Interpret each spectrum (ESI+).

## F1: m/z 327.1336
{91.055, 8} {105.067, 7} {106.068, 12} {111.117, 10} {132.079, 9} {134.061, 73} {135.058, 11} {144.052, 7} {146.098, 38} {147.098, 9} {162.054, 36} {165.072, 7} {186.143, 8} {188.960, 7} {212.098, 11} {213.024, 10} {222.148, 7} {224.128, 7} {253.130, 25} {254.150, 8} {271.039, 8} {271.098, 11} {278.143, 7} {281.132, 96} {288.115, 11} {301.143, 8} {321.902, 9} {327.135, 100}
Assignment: Ion C18H19N2O4+, likely [M+H]+ of C18H18N2O4; structure open. Retention time: 5.6 min.

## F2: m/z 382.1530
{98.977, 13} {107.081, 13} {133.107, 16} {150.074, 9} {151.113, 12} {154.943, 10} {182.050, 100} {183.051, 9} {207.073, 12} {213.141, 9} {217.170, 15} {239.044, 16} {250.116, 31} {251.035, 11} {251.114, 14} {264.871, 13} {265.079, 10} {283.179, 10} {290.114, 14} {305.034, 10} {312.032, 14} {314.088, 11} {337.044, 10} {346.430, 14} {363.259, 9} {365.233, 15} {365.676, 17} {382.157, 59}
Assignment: Neutral losses: C5H8 to 314.088. Small ions: 151.113 C10H15O+, 107.081 C3H11N2O2+. No confident formula. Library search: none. Retention time: 5.7 min.

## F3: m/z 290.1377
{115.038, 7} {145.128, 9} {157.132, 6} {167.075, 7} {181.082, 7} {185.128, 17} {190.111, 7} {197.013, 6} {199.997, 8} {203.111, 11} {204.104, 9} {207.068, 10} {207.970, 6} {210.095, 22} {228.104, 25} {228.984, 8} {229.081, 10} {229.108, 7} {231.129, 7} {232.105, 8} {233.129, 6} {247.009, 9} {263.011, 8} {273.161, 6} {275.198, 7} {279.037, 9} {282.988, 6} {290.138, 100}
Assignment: The ion is C14H21NNaO4+. Another ion of the same compound would help confirm this. Retention time: 5.8 min.

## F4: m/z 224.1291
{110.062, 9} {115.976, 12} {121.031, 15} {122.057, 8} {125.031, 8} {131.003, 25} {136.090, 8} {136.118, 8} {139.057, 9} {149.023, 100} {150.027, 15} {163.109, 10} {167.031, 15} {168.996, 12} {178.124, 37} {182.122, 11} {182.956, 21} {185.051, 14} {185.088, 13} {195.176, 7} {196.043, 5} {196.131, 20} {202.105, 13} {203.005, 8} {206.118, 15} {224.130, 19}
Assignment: Tentative composition C12H18NO3+. Some main peaks are unassigned, so the spectrum may be mixed. Retention time: 5.8 min.

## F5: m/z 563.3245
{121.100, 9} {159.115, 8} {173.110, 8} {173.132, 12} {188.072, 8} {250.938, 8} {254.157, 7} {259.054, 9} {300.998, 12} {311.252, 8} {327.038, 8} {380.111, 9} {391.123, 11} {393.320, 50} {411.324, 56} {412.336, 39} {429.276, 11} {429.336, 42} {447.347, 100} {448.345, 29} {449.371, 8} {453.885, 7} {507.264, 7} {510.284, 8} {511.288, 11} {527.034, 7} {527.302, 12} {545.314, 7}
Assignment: Tentative composition C28H51O9S+. Retention time: 5.9 min.

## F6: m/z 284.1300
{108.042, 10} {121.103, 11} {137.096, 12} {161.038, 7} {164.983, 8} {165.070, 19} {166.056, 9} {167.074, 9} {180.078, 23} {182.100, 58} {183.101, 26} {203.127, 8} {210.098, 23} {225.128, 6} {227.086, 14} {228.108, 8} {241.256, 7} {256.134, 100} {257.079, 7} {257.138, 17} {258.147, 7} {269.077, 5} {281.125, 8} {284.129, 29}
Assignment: Ion C17H18NO3+, likely [M+H]+ of C17H17NO3; structure open. This scan alone may not settle the call. Retention time: 5.9 min.
Chance of each structure for C17H19NO4 [M+H-H2O]+: COC(=O)C1=C(C)NC(C)=C(C(=O)OC)C1c1ccccc1 (0.12); other (0.88)
Annotated peaks: m/z 284.129 C17H18NO3+ (precursor); m/z 256.134 C16H18NO2+ loss of CO; m/z 225.128 C16H17O+ loss of CHNO2; m/z 165.070 C13H9+ loss of C4H9NO3; m/z 137.096 C9H13O+ loss of C8H5NO2; m/z 121.103 C9H13+ loss of C8H5NO3

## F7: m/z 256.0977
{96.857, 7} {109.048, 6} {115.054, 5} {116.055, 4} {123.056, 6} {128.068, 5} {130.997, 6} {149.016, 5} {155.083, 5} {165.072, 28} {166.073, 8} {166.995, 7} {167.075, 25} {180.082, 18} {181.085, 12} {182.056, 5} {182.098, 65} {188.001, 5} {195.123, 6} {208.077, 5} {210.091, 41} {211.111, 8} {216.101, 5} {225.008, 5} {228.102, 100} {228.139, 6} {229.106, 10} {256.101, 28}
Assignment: Ion C15H14NO3+, likely [M+H]+ of C15H13NO3; structure open. This scan alone may not settle the call. Retention time: 6.0 min.
Annotated peaks: m/z 228.102 C14H14NO2+ loss of CO; m/z 210.091 C14H12NO+ loss of CH2O2; m/z 208.077 C14H10NO+ loss of CH4O2; m/z 182.098 C13H12N+ loss of C2H2O3; m/z 180.082 C13H10N+ loss of C2H4O3; m/z 115.054 C9H7+ loss of C6H7NO3

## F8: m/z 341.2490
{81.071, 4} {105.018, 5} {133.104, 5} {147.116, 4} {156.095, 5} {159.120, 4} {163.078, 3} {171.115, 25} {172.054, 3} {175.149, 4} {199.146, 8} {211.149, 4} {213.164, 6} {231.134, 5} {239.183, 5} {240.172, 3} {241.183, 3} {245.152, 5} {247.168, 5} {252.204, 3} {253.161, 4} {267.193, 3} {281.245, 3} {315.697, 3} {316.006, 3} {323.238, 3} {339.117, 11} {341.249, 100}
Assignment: Tentative composition C23H33O2+. Retention time: 6.1 min.

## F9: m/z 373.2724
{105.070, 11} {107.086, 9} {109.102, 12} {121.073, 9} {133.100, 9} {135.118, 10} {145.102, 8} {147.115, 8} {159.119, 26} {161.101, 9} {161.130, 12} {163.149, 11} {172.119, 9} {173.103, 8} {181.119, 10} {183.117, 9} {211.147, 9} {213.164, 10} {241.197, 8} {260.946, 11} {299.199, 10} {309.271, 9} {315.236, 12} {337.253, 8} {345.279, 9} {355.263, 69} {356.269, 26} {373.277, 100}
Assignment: Tentative composition C24H37O3+. Retention time: 6.2 min.

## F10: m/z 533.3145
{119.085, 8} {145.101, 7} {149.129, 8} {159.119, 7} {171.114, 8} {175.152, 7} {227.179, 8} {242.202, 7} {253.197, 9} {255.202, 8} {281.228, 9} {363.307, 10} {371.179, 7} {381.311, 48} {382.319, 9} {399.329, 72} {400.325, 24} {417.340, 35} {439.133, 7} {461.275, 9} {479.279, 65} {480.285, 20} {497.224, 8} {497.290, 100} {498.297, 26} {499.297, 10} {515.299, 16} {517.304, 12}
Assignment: The ion is C27H49O8S+. Retention time: 6.3 min.

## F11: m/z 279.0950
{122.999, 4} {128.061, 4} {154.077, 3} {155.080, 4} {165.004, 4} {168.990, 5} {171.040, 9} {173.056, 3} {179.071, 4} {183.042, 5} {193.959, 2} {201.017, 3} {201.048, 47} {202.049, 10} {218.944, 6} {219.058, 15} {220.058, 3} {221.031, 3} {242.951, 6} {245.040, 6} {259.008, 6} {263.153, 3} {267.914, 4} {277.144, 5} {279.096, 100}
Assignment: [M+H]+ of C18H15OP, probably Triphenylphosphine oxide, O=P(c1ccccc1)(c1ccccc1)c1ccccc1. Retention time: 6.3 min.

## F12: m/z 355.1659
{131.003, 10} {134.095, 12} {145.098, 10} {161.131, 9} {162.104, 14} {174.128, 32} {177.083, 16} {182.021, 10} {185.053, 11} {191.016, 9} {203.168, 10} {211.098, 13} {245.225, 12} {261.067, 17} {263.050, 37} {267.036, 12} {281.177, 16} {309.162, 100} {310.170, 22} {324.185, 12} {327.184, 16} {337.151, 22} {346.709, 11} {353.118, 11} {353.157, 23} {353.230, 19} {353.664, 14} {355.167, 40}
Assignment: Ion C20H23N2O4+, likely [M+H]+ of C20H22N2O4; structure open. Retention time: 6.4 min.

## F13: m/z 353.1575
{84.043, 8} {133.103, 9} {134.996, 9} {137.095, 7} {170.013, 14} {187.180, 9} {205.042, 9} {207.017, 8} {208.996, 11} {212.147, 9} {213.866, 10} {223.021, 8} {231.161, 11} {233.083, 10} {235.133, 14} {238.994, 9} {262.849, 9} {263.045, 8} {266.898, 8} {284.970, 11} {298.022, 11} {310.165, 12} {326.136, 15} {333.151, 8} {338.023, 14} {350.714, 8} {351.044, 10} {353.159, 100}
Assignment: Tentative composition C16H26NaO7+. Retention time: 6.4 min.

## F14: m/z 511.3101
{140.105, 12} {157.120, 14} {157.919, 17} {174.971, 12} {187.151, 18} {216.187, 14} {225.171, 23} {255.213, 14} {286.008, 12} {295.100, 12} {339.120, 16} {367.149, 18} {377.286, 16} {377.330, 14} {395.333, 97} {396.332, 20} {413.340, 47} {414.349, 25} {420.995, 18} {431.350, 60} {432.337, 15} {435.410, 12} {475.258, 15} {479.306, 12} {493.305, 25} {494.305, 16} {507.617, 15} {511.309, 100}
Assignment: Tentative composition C28H47O6S+. Retention time: 6.6 min.

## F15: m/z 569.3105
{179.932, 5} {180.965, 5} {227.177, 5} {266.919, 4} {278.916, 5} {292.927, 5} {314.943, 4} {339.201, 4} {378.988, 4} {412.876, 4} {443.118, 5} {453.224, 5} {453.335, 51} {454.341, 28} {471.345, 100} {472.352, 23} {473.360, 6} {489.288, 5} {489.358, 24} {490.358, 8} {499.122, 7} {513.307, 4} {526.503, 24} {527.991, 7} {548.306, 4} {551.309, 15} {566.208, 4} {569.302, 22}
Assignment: Tentative composition C28H50NaO8S+. Retention time: 6.6 min.
Annotated peaks: m/z 489.358 C28H50NaO5+ loss of SO3; m/z 473.360 C28H50NaO4+ loss of O4S; m/z 471.345 C28H48NaO4+ loss of H2O4S; m/z 453.335 C25H50NaO3S+ loss of C3O5

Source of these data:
Organism or sample type: Mus musculus
MS platform: maXis
Material: liver
Treatment: poly I:C, no Streptococcus
Study: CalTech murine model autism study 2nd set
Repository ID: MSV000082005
